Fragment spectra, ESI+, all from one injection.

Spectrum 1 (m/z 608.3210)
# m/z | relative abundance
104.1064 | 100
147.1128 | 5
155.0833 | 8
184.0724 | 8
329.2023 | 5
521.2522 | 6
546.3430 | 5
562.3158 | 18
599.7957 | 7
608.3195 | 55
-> Tentative composition C28H51NO11P+.
Peak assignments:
  608.3195 = precursor
  562.3158 = C27H49NO9P+ (CH2O2 lost)
  521.2522 = C24H42O10P+ (C4H9NO lost)
  184.0724 = C5H15NO4P+
  155.0833 = C5H16O3P+
  104.1064 = C5H14NO+
Candidates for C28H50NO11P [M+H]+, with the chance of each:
  2-(prostaglandin G2)-glycero-3-phosphocholine, CCCCCC(C=CC1C2CC(OO2)C1CC=CCCCC(=O)OC(CO)COP(=O)([O-])OCC[N+](C)(C)C)OO 0.37
  none of these 0.63

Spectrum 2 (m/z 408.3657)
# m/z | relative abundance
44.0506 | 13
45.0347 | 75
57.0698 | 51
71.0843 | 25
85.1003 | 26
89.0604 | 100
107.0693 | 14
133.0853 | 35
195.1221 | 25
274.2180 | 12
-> Fragments with one fitting formula: 107.0693 C4H11O3+, 89.0604 C4H9O2+, 85.1003 C6H13+, 71.0843 C5H11+, 57.0698 C4H9+, 44.0506 C2H6N+. Possible markers: 89.0604 (polyethylene glycol unit).

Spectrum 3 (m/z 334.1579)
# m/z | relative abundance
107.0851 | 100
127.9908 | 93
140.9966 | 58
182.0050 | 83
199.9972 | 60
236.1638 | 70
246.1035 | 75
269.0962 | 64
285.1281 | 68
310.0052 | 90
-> Fragments with one fitting formula: 107.0851 C8H11+.

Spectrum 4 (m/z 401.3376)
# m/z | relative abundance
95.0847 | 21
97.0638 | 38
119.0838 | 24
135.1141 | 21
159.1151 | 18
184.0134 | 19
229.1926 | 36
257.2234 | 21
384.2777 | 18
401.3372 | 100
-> Unknown.

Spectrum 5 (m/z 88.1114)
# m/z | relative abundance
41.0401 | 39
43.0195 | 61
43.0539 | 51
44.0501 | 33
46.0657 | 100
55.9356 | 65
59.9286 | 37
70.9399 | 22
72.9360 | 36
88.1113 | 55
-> Tentative composition C5H14N+. The call may need more than this one scan.

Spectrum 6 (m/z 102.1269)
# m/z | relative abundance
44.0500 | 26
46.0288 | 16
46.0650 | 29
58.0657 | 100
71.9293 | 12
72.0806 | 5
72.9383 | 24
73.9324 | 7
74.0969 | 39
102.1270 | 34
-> [M+H]+ of C6H15N, probably Triethylamine, CCN(CC)CC.
Peak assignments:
  102.1270 = precursor
  74.0969 = C4H12N+ (C2H4 lost)
  72.0806 = C4H10N+ (C2H6 lost)
  58.0657 = C3H8N+ (C3H8 lost)
  46.0650 = C2H8N+ (C4H8 lost)
  44.0500 = C2H6N+ (C4H10 lost)
Candidates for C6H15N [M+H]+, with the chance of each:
  Triethylamine, CCN(CC)CC 0.79
  none of these 0.21

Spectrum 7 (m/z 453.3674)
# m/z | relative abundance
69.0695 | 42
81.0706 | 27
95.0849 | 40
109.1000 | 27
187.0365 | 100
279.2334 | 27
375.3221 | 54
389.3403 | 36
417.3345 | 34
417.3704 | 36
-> Mass differences fit C6H6 to 375.3221. Fragments with one fitting formula: 95.0849 C7H11+, 81.0706 C6H9+, 69.0695 C5H9+.

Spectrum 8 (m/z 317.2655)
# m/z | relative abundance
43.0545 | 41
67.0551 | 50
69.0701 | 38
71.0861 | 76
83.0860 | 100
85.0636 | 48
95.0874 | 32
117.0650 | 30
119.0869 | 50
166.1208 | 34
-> Fragments with one fitting formula: 117.0650 C4H9N2O2+, 83.0860 C6H11+, 71.0861 C5H11+, 69.0701 C5H9+, 67.0551 C5H7+, 43.0545 C3H7+.

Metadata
Organism or sample type: Homo sapiens
Mass spectrometer: 6545 Q-TOF LC/MS
Dataset: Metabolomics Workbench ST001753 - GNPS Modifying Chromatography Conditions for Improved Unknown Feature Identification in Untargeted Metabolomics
